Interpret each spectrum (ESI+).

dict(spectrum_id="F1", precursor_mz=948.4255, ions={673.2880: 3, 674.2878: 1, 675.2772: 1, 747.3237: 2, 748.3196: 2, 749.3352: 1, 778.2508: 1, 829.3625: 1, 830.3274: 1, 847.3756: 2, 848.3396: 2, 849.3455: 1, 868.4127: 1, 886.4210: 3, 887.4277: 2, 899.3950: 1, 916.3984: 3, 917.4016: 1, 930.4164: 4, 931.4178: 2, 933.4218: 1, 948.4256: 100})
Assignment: Likely Hoiamide A, CCCC(C)C(O)C(C)C1OC(=O)C(C(C)O)NC(=O)C(C(C)C)OC(=O)C(C)C(O)C(C(C)CC)NC(=O)C2(C)CSC(=N2)C2(C)CSC(=N2)c2csc(n2)CC(OC)C1C or a close isomer (C44H71N5O10S3, [M+Na]+). Another ion of the same compound would help confirm this. Confidence 0.76. Retention time: 468 s.
Peak assignments: 886.4210: C43H69N5NaO7S3+; 916.3984: C43H67N5NaO9S3+; 930.4164: C44H69N5NaO9S3+; 931.4178: C44H70N5NaO9S3+•; 948.4256: C44H71N5NaO10S3+ (precursor)

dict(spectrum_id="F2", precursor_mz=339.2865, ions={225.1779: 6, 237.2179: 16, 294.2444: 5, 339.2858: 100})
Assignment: Ion formula probably C19H40NaO3+. Confidence 0.64. Retention time: 485 s.
Peak assignments: 237.2179: C14H30NaO+; 339.2858: C19H40NaO3+ (precursor)

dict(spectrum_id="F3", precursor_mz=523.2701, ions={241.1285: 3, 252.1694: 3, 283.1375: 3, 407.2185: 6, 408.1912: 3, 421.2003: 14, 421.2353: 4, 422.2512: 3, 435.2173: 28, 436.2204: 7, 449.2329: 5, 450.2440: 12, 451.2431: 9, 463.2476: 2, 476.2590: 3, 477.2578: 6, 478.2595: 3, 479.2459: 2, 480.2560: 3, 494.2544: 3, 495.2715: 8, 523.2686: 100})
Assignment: C32H35N4O3+; most likely C32H34N4O3 as [M+H]+. No structure assigned. Class: Tetrapyrroles and derivatives. Confidence 0.83. Retention time: 490 s.
Peak assignments: 241.1285: C10H17N4O3+; 252.1694: C13H22N3O2+; 407.2185: C24H29N3O3+•; 421.2003: C27H25N4O+; 435.2173: C28H27N4O+; 449.2329: C29H29N4O+; 463.2476: C30H31N4O+; 495.2715: C31H35N4O2+; 523.2686: C32H35N4O3+ (precursor)

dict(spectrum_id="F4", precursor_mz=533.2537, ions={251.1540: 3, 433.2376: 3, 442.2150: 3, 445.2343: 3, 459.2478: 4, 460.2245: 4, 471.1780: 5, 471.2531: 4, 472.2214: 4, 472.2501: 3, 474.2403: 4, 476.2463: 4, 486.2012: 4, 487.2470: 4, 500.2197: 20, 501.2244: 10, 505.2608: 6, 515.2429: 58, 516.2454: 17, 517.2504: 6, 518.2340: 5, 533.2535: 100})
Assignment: Ion formula probably C33H33N4O3+. Confidence 0.60. Retention time: 492 s.
Peak assignments: 251.1540: C17H19N2+; 433.2376: C29H29N4+; 442.2150: C32H28NO+; 460.2245: C32H30NO2+; 471.1780: C30H23N4O2+; 471.2531: C32H31N4+; 487.2470: C32H31N4O+; 500.2197: C32H28N4O2+•; 501.2244: C32H29N4O2+; 505.2608: C32H33N4O2+; 515.2429: C33H31N4O2+; 533.2535: C33H33N4O3+ (precursor)

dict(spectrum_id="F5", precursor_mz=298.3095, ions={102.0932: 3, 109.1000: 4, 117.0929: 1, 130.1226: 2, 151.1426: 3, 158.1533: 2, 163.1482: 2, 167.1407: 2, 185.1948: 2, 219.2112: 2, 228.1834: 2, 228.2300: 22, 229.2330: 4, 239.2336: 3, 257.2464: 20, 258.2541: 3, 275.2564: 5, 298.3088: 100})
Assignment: Composition C19H40NO+; not identified further. A better scan would help confirm this. Retention time: 494 s.

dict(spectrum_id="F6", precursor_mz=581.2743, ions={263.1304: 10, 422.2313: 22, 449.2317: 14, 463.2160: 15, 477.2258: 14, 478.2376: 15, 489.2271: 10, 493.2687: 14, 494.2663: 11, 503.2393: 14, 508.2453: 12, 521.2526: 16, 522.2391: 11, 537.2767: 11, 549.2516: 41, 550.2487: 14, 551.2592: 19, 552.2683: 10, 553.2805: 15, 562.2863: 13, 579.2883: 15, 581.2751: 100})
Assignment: Ion formula probably C34H37N4O5+. Confidence 0.68. Retention time: 498 s.
Peak assignments: 263.1304: C18H17NO+•; 422.2313: C26H32NO4+; 449.2317: C29H29N4O+; 477.2258: C30H29N4O2+; 478.2376: C32H32NO3+; 489.2271: C31H29N4O2+; 494.2663: C33H36NO3+; 503.2393: C29H33N3O5+•; 508.2453: C33H34NO4+; 521.2526: C32H33N4O3+; 522.2391: C32H32N3O4+; 552.2683: C33H36N4O4+•; 553.2805: C33H37N4O4+; 581.2751: C34H37N4O5+ (precursor)

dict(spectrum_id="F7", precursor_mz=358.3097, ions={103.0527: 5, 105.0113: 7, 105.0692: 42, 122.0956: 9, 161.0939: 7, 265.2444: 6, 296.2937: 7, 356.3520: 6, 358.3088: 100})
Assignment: C24H40NO+; most likely C24H39NO as [M+H]+. No structure assigned. A better scan would help confirm this. Confidence 0.90. Retention time: 500 s.
Peak assignments: 105.0692: C8H9+; 122.0956: C8H12N+; 358.3088: C24H40NO+ (precursor)

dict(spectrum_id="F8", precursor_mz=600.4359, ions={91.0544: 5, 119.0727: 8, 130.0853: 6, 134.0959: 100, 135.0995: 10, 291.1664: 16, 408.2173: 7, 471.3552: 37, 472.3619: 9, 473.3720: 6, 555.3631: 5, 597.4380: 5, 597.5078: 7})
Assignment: Low-mass fragments fit 134.0959 C9H12N+. Ranked ion formulas (unconfirmed): C35H58N3O5+, score 0.15. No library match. Retention time: 525 s.

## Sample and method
Organism: Alcyonacea (coral)
Mass spectrometer: maXis 4G
Study design: Extracts of coral samples and some cyanobacterial collections were profiled by LC-MS/MS for a GNPS molecular networking survey.
Preparation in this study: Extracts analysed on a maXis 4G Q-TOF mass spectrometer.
Method: maXis 4G, LC-MS/MS
Material: coral extract
Data set: SIO coral
Repository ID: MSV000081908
